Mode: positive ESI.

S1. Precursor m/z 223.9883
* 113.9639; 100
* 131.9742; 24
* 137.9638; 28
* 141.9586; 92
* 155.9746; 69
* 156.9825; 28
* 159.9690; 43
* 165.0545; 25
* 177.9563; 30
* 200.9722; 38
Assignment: Reads as inorganic or metal-containing ion. Retention time: 3.1 min.

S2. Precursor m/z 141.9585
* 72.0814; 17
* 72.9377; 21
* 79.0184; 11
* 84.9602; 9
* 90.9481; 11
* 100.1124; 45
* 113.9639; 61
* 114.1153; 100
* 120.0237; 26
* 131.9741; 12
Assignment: Reads as iron adduct ion (FeC3H4NO2+). Retention time: 3.2 min.

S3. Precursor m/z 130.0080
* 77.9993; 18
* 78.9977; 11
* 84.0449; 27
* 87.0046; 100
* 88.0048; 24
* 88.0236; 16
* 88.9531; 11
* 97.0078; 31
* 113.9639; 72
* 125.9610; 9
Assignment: No confident formula. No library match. Retention time: 3.3 min.

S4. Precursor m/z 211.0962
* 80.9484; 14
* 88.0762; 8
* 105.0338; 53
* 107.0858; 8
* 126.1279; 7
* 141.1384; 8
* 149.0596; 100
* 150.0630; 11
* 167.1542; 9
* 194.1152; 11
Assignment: [M+H]+ of C11H14O4, probably 2-(2-Hydroxyethoxy)ethyl benzoate, O=C(OCCOCCO)c1ccccc1. Likely class: Benzene and substituted derivatives. This scan alone may not settle the call. Retention time: 3.2 min.
Candidates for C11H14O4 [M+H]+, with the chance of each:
0.71 2-(2-Hydroxyethoxy)ethyl benzoate, O=C(OCCOCCO)c1ccccc1
0.29 other
Peaks:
105.0338: C7H5O+ benzoyl
107.0858: C8H11+
149.0596: C9H9O2+ (piece *CCOC(=O)c1ccccc1)

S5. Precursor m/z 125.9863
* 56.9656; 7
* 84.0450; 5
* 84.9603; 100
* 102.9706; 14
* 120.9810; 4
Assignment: Reads as calcium adduct ion (CaC3H4NO2+). Retention time: 3.4 min.

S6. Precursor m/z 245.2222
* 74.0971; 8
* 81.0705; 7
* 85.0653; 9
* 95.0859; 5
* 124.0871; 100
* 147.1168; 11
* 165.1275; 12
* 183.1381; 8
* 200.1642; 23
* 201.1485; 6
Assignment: Mass differences fit C2H7N to 200.1642. By mass alone: 85.0653 C5H9O+, 74.0971 C4H12N+. No confident formula. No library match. Retention time: 3.4 min.

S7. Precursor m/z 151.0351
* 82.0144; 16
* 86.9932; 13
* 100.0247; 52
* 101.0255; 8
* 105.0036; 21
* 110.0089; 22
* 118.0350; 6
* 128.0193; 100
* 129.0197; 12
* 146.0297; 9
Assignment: Reads as magnesium adduct ion (MgC5H7N2O2+). Retention time: 3.1 min.

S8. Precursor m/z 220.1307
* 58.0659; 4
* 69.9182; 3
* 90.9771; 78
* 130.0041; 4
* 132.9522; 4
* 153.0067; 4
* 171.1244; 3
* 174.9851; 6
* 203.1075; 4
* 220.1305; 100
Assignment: Reads as inorganic or metal-containing ion. This scan alone may not settle the call. Retention time: 3.2 min.

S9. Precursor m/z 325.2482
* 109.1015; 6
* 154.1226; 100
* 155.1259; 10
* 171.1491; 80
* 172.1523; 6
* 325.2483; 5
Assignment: C18H33N2O3+; most likely C18H32N2O3 as [M+H]+. No structure assigned. Retention time: 3.2 min.
Peaks:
109.1015: C8H13+
154.1226: C9H16NO+
171.1491: C9H19N2O+
325.2483: precursor

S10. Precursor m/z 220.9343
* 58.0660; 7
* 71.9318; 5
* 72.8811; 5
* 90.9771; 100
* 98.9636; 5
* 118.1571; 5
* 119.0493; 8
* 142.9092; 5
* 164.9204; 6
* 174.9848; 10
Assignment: Reads as inorganic or metal-containing ion. This scan alone may not settle the call. Retention time: 3.2 min.

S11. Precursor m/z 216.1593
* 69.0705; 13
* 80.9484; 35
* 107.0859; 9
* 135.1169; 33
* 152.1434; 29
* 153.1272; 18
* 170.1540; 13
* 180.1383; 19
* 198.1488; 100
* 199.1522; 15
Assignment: C11H22NO3+; most likely C11H21NO3 as [M+H]+. No structure assigned. Retention time: 3.2 min.
Candidates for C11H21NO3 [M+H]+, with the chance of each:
0.17 11-amino-11-oxoundecanoic acid, NC(=O)CCCCCCCCCC(=O)O (in silico)
0.83 other
Peaks:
69.0705: C5H9+
107.0859: C8H11+
135.1169: C10H15+ (CH7NO3 lost)
152.1434: C10H18N+ (CH2O2 + H2O lost)
153.1272: C10H17O+ (CH5NO2 lost)
170.1540: C10H20NO+ (CH2O2 lost)
180.1383: C11H18NO+ (2 H2O lost)
198.1488: C11H20NO2+ (H2O lost)

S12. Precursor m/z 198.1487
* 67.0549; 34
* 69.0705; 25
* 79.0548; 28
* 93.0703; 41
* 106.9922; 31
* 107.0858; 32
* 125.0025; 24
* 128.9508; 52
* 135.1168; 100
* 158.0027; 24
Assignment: Best ion formula, uncertain: C11H20NO2+. Retention time: 3.2 min.
Peaks:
67.0549: C5H7+
69.0705: C5H9+
79.0548: C6H7+
93.0703: C7H9+
107.0858: C8H11+ (C3H9NO2 lost)
135.1168: C10H15+ (CH5NO2 lost)

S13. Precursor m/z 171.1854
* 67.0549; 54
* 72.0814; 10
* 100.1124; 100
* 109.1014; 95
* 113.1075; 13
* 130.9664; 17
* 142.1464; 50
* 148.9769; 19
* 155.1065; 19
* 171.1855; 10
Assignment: C10H23N2+; most likely C10H22N2 as [M+H]+. No structure assigned. Retention time: 3.1 min.
Peaks:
67.0549: C5H7+
72.0814: C4H10N+ (C6H13N lost)
100.1124: C6H14N+ (C4H9N lost)
113.1075: C6H13N2+ (C4H10 lost)
171.1855: precursor

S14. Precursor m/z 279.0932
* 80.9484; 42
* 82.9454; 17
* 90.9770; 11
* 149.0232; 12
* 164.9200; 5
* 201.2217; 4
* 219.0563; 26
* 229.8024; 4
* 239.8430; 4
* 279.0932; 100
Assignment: Composition C18H16OP+; not identified further. This scan alone may not settle the call. Much of the strong signal is not assigned to this ion. Retention time: 3.1 min.

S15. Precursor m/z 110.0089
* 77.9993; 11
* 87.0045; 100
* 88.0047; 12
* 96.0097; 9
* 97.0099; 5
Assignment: Reads as magnesium adduct ion (MgC3H4NO2+). Retention time: 3.2 min.

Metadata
Acquired on: Q Exactive
Study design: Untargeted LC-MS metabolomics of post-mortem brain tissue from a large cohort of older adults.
Run type: blank
Dataset: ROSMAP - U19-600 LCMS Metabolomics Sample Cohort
